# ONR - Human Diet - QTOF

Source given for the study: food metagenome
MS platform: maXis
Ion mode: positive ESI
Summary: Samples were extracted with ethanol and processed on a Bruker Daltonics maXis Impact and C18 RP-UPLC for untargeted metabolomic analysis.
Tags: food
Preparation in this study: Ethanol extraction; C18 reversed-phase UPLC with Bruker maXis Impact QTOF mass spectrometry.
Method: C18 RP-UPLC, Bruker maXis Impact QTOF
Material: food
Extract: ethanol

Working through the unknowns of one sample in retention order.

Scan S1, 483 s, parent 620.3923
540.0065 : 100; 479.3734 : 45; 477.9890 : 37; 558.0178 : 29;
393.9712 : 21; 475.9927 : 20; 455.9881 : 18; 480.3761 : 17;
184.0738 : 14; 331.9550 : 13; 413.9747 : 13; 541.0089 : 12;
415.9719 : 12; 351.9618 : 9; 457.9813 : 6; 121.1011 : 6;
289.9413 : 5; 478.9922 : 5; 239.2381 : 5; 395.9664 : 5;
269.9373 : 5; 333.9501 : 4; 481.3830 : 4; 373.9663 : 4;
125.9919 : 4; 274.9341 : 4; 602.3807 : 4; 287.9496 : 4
Tentative composition C31H59NO9P+. This scan alone may not settle the call. Some main peaks are unassigned, so the spectrum may be mixed.

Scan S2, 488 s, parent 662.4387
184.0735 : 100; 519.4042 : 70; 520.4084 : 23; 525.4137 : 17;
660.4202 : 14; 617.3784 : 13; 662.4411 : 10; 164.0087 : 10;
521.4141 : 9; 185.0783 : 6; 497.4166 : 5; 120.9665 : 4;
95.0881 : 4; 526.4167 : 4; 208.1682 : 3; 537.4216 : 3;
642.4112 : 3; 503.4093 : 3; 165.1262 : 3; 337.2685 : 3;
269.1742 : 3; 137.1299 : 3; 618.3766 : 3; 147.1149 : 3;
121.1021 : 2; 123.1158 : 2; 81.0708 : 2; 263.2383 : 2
Tentative composition C34H65NO9P+. This scan alone may not settle the call.
Annotated peaks: m/z 662.4411 precursor; m/z 519.4042 C32H55O5+; m/z 184.0735 C5H15NO4P+

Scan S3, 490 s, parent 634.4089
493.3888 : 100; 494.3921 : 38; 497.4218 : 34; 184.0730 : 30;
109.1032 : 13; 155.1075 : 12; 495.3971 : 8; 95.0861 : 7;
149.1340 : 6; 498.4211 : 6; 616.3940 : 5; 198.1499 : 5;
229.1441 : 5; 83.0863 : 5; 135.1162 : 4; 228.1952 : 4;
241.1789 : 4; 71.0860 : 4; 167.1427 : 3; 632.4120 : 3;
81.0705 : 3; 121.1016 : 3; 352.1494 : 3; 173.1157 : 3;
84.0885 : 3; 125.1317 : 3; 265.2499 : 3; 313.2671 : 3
Tentative composition C32H61NO9P+.
Annotated peaks: m/z 497.4218 C30H57O5+; m/z 493.3888 C30H53O5+; m/z 229.1441 C12H21O4+; m/z 198.1499 C11H20NO2+; m/z 184.0730 C5H15NO4P+; m/z 155.1075 C9H15O2+; m/z 135.1162 C10H15+; m/z 95.0861 C7H11+; m/z 83.0863 C6H11+
